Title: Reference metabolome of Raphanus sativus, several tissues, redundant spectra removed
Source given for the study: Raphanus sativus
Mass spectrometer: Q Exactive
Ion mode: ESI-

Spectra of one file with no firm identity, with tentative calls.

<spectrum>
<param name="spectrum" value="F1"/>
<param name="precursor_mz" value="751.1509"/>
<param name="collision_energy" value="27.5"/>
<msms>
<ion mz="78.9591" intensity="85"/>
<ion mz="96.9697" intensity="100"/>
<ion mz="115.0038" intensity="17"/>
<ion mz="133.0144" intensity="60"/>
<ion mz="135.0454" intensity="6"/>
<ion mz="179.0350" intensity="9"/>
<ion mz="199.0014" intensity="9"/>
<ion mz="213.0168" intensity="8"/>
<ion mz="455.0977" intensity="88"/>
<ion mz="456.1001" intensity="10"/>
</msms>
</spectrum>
Small ions: 115.0038 C4H3O4-. No formula scored well. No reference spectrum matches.

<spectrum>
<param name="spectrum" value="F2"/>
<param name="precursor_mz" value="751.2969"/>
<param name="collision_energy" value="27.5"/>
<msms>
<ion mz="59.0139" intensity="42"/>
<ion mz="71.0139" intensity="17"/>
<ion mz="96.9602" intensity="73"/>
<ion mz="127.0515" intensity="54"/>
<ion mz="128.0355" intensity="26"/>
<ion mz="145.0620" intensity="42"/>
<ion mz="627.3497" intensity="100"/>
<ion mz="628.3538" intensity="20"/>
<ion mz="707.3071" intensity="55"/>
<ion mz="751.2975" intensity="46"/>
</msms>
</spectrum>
Small ions: 145.0620 C5H9N2O3-, 128.0355 C5H6NO3-, 127.0515 C5H7N2O2-, 71.0139 C3H3O2-, 59.0139 C2H3O2-. Candidate ion formulas, none certain: C37H47N6O7S2- (score 0.30, explains 94%). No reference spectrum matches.

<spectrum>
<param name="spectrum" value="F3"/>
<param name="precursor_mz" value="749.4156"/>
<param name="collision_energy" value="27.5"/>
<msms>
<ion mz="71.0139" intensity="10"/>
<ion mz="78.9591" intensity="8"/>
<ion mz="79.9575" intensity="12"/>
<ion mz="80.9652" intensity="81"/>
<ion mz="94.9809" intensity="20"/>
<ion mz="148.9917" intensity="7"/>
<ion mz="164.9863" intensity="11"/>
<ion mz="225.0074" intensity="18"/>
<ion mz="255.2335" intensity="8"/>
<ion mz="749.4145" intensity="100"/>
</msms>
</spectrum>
Tentatively the lipid SQDG 28:2;O (C37H66O13S, [M-H]-). Confidence 0.53.
Peak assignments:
749.4145 precursor
255.2335 C16H31O2-
225.0074 C6H9O7S-
164.9863 C4H5O5S-
148.9917 C4H5O4S-
94.9809 CH3O3S-
80.9652 HO3S-
71.0139 C3H3O2-

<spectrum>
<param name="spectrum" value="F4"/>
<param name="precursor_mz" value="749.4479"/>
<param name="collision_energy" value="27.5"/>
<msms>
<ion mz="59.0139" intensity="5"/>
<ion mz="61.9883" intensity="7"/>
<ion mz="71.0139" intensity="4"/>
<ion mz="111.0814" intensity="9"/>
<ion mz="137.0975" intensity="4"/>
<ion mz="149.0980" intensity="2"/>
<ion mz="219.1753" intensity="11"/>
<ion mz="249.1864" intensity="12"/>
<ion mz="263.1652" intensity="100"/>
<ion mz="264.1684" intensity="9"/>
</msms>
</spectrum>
Ion formula probably C41H65O12-. Confidence 0.51.
Peak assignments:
263.1652 C16H23O3-
249.1864 C16H25O2-
219.1753 C15H23O-
137.0975 C9H13O-
111.0814 C7H11O-
59.0139 C2H3O2-

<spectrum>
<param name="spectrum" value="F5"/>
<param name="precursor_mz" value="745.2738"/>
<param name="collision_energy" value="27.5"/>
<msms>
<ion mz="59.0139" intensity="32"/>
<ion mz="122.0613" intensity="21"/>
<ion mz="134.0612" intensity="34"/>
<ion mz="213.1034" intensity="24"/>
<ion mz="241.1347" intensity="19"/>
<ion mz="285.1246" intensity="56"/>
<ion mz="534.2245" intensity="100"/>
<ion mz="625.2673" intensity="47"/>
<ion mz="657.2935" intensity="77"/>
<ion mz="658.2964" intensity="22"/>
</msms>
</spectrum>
Small ions: 134.0612 C8H8NO-, 122.0613 C7H8NO-, 59.0139 C2H3O2-. No formula scored well. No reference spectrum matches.

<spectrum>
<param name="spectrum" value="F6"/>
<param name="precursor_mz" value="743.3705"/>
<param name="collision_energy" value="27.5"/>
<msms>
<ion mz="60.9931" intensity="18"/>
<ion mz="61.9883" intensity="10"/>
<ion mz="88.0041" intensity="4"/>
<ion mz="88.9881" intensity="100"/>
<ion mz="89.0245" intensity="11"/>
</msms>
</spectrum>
Small ions: 89.0245 C3H5O3-. Candidate ion formulas, none certain: C46H51N2O7- (score 0.41, explains 92%). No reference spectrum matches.

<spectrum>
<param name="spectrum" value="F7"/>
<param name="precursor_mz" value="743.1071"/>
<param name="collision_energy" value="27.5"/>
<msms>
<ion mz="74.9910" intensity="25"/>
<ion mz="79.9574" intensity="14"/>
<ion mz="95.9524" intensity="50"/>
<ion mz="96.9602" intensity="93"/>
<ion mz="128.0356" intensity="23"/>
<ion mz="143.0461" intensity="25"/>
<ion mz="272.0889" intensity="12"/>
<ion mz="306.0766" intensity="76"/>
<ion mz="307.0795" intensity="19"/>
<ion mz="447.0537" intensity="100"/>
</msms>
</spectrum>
Small ions: 128.0356 C5H6NO3-. No formula scored well. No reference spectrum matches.

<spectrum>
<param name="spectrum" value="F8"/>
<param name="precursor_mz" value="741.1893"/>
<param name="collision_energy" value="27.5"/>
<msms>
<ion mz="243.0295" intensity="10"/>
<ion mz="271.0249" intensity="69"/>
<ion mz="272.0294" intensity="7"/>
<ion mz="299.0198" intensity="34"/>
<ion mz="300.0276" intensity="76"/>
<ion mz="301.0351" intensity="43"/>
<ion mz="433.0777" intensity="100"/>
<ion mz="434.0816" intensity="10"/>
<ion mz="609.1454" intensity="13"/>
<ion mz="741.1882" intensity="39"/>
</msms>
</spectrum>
[M-H]- of C32H38O20; a weak lead is CC1OC(OCC2OC(Oc3c(-c4ccc(O)c(O)c4)oc4cc(O)cc(O)c4c3=O)C(OC3OCC(O)(CO)C3O)C(O)C2O)C(O)C(O)C1O or something close to it. Class: Flavonoids. Confidence 0.52.
Peak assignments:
741.1882 precursor
433.0777 C20H17O11-
300.0276 C15H8O7-•
243.0295 C13H7O5-
Candidates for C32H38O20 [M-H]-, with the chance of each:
CC1OC(OCC2OC(Oc3c(-c4ccc(O)c(O)c4)oc4cc(O)cc(O)c4c3=O)C(OC3OCC(O)(CO)C3O)C(O)C2O)C(O)C(O)C1O, p=0.19
Helicianeoide B, CC1OC(Oc2c(-c3ccc(O)c(O)c3)oc3cc(O)cc(O)c3c2=O)C(OC2OC(COC3OCC(O)C(O)C3O)C(O)C(O)C2O)C(O)C1O, p=0.05
quercetin 3-(2G-xylosylrutinoside), CC1OC(OCC2OC(Oc3c(-c4ccc(O)c(O)c4)oc4cc(O)cc(O)c4c3=O)C(OC3OCC(O)C(O)C3O)C(O)C2O)C(O)C(O)C1O, p=0.05
something else, p=0.71

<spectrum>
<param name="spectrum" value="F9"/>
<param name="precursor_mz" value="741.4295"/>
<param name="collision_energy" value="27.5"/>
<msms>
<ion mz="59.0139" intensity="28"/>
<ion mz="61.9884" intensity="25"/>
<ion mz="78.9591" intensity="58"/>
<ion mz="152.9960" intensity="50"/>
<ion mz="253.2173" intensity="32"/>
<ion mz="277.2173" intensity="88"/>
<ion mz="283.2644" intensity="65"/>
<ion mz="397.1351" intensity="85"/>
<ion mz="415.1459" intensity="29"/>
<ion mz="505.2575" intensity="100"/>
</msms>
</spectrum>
Small ions: 59.0139 C2H3O2-. No formula scored well. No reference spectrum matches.

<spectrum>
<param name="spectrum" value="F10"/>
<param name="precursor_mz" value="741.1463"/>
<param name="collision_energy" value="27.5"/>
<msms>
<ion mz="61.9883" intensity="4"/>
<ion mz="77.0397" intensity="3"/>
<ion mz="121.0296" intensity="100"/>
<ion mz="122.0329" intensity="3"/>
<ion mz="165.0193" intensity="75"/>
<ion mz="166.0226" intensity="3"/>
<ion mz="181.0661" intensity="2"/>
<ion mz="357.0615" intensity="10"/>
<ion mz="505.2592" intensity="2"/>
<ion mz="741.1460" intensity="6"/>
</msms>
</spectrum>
Tentatively O=C(O)c1ccc(C(=O)OCCOC(=O)c2ccc(C(=O)OCCOC(=O)c3ccc(C(=O)OCCOC(=O)c4ccc(C(=O)O)cc4)cc3)cc2)cc1 (C38H30O16, [M-H]-). Confidence 0.56.
Peak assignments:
741.1460 precursor
357.0615 C18H13O8-
165.0193 C8H5O4-
121.0296 C7H5O2-
Candidates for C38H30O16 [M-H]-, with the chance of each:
O=C(O)c1ccc(C(=O)OCCOC(=O)c2ccc(C(=O)OCCOC(=O)c3ccc(C(=O)OCCOC(=O)c4ccc(C(=O)O)cc4)cc3)cc2)cc1, p=0.56
O=C(O)c1cccc(C(=O)OCCOC(=O)c2cccc(C(=O)OCCOC(=O)c3cccc(C(=O)OCCOC(=O)c4cccc(C(=O)O)c4)c3)c2)c1 (in silico), p=0.03
something else, p=0.41

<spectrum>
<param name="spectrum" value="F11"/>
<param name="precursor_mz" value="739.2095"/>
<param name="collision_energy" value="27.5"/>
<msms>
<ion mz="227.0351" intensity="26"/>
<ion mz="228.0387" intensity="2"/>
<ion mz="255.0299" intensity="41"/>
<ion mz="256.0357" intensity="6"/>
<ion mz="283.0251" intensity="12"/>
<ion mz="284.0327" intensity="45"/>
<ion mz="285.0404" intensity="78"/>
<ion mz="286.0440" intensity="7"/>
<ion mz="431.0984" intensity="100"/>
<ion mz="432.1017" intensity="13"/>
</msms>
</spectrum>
Likely Clitorin, CC1OC(OCC2OC(Oc3c(-c4ccc(O)cc4)oc4cc(O)cc(O)c4c3=O)C(OC3OC(C)C(O)C(O)C3O)C(O)C2O)C(O)C(O)C1O or a close isomer (C33H40O19, [M-H]-). Class: Flavonoids. Confidence 0.84.
Peak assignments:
431.0984 C21H19O10-
285.0404 C15H9O6-
284.0327 C15H8O6-•
227.0351 C13H7O4-
Candidates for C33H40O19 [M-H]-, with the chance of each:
Clitorin, CC1OC(OCC2OC(Oc3c(-c4ccc(O)cc4)oc4cc(O)cc(O)c4c3=O)C(OC3OC(C)C(O)C(O)C3O)C(O)C2O)C(O)C(O)C1O, p=0.19
Kaempferol 3-(2''-rhamnosylrutinoside), CC1OC(OC2C(OCC3OC(Oc4c(-c5ccc(O)cc5)oc5cc(O)cc(O)c5c4=O)C(O)C(O)C3O)OC(C)C(O)C2O)C(O)C(O)C1O, p=0.06
CC1OC(OC2C(Oc3c(-c4ccc(O)cc4)oc4cc(O)cc(O)c4c3=O)OC(CO)C(O)C2OC2OC(C)C(O)C(O)C2O)C(O)C(O)C1O, p=0.05
CC1OC(OC2C(C)OC(OCC3OC(Oc4c(-c5ccc(O)cc5)oc5cc(O)cc(O)c5c4=O)C(O)C(O)C3O)C(O)C2O)C(O)C(O)C1O, p=0.03
something else, p=0.67

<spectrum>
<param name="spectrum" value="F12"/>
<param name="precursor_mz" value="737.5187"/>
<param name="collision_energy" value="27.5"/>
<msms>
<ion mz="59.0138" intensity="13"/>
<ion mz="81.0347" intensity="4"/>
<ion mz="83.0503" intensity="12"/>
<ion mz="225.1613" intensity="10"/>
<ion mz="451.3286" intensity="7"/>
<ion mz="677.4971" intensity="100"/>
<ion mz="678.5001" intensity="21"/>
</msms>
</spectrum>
Small ions: 83.0503 C5H7O-, 59.0138 C2H3O2-. No formula scored well. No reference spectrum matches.

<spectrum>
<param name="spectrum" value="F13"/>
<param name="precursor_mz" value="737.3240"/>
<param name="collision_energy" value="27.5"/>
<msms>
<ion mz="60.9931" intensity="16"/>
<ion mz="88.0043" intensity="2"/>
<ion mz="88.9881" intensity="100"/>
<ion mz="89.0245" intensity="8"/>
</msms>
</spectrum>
Small ions: 89.0245 C3H5O3-. Candidate ion formulas, none certain: C46H45N2O7- (score 0.16, explains 95%). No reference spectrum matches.

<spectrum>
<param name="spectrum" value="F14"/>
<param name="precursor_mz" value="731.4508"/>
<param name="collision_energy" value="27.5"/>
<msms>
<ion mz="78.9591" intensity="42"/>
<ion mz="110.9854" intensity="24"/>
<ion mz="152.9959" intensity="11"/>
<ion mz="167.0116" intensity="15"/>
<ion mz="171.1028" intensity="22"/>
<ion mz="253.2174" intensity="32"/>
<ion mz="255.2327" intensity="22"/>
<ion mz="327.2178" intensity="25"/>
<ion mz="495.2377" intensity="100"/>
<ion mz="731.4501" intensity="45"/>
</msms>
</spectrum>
Ion formula probably C38H68O11P-. Confidence 0.66.
Peak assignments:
731.4501 precursor
495.2377 C22H40O10P-
327.2178 C18H31O5-
255.2327 C16H31O2-
253.2174 C16H29O2-
171.1028 C9H15O3-
167.0116 C4H8O5P-
152.9959 C3H6O5P-
110.9854 CH4O4P-
78.9591 O3P-

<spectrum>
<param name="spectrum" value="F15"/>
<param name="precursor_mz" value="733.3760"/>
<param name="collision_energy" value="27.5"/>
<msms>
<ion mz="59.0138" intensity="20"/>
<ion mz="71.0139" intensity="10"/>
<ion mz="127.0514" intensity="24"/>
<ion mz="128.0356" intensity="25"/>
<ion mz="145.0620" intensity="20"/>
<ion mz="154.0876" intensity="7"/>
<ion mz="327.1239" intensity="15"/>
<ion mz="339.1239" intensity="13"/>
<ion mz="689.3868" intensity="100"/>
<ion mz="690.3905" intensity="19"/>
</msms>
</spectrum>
Losses from the precursor: CO2 to 689.3868. Small ions: 154.0876 C8H12NO2-, 145.0620 C5H9N2O3-, 128.0356 C5H6NO3-, 127.0514 C5H7N2O2-, 71.0139 C3H3O2-, 59.0138 C2H3O2-. No formula scored well. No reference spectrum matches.

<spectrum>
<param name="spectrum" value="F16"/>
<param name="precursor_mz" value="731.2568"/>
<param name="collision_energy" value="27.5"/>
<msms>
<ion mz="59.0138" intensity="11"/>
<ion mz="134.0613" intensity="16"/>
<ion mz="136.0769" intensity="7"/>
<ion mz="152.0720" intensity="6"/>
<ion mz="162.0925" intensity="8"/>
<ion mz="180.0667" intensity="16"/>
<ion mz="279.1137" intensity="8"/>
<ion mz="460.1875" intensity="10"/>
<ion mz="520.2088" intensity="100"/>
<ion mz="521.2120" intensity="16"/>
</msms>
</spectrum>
Small ions: 162.0925 C10H12NO-, 152.0720 C8H10NO2-, 136.0769 C8H10NO-, 59.0138 C2H3O2-. No formula scored well. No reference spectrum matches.

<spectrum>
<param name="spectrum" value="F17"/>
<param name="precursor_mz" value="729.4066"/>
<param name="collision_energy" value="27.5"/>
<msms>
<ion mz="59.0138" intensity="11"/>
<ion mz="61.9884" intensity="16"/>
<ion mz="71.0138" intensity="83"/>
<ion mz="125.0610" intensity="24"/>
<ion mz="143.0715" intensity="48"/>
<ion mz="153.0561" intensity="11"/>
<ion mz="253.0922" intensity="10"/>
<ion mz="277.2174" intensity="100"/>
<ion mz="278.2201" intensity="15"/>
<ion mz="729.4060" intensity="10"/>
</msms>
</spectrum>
Small ions: 153.0561 C8H9O3-, 143.0715 C7H11O3-, 125.0610 C7H9O2-, 71.0138 C3H3O2-, 59.0138 C2H3O2-. No formula scored well. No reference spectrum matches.

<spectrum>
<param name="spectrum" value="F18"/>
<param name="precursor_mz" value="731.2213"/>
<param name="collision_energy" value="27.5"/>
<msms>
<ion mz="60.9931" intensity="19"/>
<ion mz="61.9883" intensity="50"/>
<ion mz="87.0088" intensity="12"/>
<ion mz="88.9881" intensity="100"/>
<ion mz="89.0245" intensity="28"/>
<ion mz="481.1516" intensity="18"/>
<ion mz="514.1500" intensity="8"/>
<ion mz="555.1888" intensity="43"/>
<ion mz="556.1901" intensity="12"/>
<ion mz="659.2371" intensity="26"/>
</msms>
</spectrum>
Small ions: 89.0245 C3H5O3-, 87.0088 C3H3O3-. Possible markers: 89.0245 (lactate). Candidate ion formulas, none certain: C36H35N4O13- (score 0.11, explains 96%). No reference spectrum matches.

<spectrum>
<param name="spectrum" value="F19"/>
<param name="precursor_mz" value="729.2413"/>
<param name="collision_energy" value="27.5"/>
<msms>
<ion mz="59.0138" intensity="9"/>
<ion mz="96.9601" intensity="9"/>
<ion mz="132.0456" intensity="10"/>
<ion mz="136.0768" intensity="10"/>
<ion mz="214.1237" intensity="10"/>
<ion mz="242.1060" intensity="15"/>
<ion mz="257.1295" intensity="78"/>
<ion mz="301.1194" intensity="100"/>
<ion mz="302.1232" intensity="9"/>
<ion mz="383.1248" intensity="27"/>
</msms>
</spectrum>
Small ions: 136.0768 C8H10NO-, 59.0138 C2H3O2-. No formula scored well. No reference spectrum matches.

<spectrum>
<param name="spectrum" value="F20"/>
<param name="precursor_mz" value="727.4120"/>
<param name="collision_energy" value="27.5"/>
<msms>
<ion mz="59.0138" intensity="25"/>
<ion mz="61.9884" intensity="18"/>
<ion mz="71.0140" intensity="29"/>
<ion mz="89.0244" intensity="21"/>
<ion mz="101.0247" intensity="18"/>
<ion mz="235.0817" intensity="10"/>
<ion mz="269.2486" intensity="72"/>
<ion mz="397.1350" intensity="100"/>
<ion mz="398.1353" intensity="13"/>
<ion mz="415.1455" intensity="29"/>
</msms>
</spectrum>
Ion formula probably C34H63O16-. Confidence 0.58.
Peak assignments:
415.1455 C15H27O13-
397.1350 C15H25O12-
269.2486 C17H33O2-
101.0247 C4H5O3-
89.0244 C3H5O3-
71.0140 C3H3O2-
59.0138 C2H3O2-

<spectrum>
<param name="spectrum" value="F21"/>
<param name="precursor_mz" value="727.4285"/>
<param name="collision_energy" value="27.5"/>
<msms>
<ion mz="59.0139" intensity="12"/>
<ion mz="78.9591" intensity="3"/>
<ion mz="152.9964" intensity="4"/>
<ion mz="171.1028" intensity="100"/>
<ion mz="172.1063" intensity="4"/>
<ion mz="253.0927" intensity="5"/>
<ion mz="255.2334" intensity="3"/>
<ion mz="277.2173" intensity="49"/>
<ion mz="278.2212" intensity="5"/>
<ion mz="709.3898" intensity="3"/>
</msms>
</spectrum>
Small ions: 171.1028 C9H15O3-, 59.0139 C2H3O2-. No formula scored well. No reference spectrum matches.

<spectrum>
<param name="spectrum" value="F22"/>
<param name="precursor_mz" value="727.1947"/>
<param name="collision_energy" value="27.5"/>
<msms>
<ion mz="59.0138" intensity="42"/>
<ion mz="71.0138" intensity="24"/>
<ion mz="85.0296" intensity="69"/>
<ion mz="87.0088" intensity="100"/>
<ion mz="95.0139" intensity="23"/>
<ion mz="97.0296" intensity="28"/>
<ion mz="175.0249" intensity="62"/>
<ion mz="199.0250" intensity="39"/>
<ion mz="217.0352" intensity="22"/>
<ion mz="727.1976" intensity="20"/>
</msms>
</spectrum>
Likely formula C28H40O22 ([M-H]-, ion C28H39O22-). Confidence 0.75.
Peak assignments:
727.1976 precursor
217.0352 C8H9O7-
199.0250 C8H7O6-
175.0249 C6H7O6-
97.0296 C5H5O2-
95.0139 C5H3O2-
87.0088 C3H3O3-
85.0296 C4H5O2-
71.0138 C3H3O2-
59.0138 C2H3O2-

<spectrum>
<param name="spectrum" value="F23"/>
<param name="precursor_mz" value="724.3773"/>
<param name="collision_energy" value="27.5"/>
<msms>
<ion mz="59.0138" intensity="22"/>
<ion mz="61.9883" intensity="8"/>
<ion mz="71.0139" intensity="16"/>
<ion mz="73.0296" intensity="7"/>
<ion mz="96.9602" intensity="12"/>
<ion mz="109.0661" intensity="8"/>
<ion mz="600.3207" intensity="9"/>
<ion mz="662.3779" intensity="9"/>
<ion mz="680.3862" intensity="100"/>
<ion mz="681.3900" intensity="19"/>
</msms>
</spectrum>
Small ions: 109.0661 C7H9O-, 73.0296 C3H5O2-, 71.0139 C3H3O2-, 59.0138 C2H3O2-. Candidate ion formulas, none certain: C33H58NO16- (score 0.43, explains 76%). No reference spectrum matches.

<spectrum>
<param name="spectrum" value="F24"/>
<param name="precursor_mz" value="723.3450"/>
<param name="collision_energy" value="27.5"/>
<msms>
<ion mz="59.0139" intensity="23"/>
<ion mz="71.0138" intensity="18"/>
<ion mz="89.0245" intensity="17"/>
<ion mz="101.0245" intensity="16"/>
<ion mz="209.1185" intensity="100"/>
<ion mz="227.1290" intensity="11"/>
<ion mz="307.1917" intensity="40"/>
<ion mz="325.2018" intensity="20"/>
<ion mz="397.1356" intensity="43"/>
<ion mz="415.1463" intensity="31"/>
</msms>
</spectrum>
Ion formula probably C33H55O17-. Confidence 0.81.
Peak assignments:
415.1463 C15H27O13-
397.1356 C15H25O12-
307.1917 C18H27O4-
227.1290 C12H19O4-
209.1185 C12H17O3-
101.0245 C4H5O3-
89.0245 C3H5O3-
71.0138 C3H3O2-
59.0139 C2H3O2-

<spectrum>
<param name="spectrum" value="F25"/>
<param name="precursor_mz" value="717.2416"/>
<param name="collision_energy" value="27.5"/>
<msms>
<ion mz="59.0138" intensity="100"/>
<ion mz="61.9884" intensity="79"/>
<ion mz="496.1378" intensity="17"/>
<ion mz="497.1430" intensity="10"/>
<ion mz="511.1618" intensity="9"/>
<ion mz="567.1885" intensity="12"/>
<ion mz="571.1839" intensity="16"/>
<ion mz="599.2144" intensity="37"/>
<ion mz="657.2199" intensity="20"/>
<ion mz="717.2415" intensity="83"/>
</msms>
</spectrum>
Losses from the precursor: C6H10O4 to 571.1839. Small ions: 59.0138 C2H3O2-. Candidate ion formulas, none certain: C36H37N4O12- (score 0.12, explains 92%). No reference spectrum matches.

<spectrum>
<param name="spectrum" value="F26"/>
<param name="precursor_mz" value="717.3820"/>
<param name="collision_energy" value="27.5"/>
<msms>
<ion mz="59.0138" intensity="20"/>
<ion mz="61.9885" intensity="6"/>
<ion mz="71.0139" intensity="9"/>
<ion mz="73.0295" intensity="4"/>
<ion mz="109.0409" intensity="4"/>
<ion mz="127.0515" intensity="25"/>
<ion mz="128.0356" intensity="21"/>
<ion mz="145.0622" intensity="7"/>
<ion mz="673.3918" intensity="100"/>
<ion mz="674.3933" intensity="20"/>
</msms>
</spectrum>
Small ions: 145.0622 C5H9N2O3-, 128.0356 C5H6NO3-, 127.0515 C5H7N2O2-, 71.0139 C3H3O2-, 59.0138 C2H3O2-. Candidate ion formulas, none certain: C34H57N2O14- (score 0.27, explains 83%). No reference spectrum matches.

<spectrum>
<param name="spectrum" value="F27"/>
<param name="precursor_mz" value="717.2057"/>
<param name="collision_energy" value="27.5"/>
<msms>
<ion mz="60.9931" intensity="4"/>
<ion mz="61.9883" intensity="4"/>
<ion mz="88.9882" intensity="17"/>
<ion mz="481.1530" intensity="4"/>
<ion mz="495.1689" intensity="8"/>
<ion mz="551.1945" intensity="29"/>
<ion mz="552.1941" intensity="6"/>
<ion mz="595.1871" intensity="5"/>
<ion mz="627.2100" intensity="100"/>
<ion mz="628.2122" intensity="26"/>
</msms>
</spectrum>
Candidate ion formulas, none certain: C36H37N4O8S2- (score 0.10, explains 95%). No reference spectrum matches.

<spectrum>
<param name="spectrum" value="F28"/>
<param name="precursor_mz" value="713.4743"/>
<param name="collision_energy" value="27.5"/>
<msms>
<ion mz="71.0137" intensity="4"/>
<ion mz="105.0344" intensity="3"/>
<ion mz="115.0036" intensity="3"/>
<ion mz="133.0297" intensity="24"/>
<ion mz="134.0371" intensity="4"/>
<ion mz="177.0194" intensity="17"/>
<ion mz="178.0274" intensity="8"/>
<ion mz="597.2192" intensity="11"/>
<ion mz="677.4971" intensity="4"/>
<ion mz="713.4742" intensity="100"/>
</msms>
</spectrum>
Small ions: 115.0036 C4H3O4-, 105.0344 C7H5O-, 71.0137 C3H3O2-. No formula scored well. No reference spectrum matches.

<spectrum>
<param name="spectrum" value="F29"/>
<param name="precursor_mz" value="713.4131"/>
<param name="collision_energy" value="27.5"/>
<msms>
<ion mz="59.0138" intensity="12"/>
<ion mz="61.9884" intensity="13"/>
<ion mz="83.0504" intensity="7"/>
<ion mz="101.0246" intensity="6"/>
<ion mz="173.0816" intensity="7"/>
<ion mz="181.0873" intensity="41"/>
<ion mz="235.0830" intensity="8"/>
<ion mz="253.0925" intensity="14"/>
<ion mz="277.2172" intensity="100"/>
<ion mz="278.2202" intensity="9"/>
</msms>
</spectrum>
Small ions: 101.0246 C4H5O3-, 83.0504 C5H7O-, 59.0138 C2H3O2-. No formula scored well. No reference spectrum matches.

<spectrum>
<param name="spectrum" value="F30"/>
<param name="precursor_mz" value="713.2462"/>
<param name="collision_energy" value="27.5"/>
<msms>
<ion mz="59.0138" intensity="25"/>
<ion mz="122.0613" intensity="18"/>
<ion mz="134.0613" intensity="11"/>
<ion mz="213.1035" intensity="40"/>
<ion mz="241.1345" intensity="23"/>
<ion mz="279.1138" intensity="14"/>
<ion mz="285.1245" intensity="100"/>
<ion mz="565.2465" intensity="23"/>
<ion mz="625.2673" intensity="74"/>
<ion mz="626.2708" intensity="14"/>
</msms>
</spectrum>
Small ions: 122.0613 C7H8NO-, 59.0138 C2H3O2-. No formula scored well. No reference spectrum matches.

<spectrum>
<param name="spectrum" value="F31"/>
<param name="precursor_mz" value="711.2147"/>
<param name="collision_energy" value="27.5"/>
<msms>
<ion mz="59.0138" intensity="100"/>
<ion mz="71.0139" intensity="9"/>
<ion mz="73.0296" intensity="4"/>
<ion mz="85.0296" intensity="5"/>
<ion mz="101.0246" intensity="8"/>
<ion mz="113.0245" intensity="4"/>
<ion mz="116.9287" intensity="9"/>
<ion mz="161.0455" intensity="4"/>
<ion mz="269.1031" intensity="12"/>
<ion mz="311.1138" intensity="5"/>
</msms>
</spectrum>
Likely formula C31H38O16 ([M+HCOO]-, ion C32H39O18-). Confidence 0.74.
Peak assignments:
311.1138 C15H19O7-
269.1031 C13H17O6-
161.0455 C6H9O5-
101.0246 C4H5O3-
85.0296 C4H5O2-
73.0296 C3H5O2-
71.0139 C3H3O2-
59.0138 C2H3O2-

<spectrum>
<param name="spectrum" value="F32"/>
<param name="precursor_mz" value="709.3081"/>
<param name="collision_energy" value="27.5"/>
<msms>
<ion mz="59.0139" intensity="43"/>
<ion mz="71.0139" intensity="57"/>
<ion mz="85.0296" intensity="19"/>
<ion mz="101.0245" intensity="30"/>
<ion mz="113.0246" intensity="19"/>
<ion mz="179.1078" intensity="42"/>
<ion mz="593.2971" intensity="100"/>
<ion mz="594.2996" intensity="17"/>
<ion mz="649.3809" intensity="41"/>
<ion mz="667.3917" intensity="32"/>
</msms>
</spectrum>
Ion formula probably C35H49O15-. Confidence 0.83.
Peak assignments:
593.2971 C31H45O11- (C4H4O4 lost)
179.1078 C11H15O2-
113.0246 C5H5O3-
101.0245 C4H5O3-
85.0296 C4H5O2-
71.0139 C3H3O2-
59.0139 C2H3O2-

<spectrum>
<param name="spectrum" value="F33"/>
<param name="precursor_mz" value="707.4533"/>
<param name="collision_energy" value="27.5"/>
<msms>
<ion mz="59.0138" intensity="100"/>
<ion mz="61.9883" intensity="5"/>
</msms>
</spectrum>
Ion formula probably C43H63O8-. Confidence 0.53.
Peak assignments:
59.0138 C2H3O2-

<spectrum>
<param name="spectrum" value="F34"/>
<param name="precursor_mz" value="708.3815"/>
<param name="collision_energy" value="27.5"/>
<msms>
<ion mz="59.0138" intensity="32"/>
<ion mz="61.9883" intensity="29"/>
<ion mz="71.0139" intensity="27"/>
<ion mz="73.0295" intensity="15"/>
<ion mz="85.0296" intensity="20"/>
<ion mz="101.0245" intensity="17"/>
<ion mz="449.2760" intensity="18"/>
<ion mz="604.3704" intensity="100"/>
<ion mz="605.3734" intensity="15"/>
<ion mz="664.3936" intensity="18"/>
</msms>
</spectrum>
Losses from the precursor: CO2 to 664.3936. Small ions: 101.0245 C4H5O3-, 85.0296 C4H5O2-, 73.0295 C3H5O2-, 71.0139 C3H3O2-, 59.0138 C2H3O2-. No formula scored well. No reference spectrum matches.
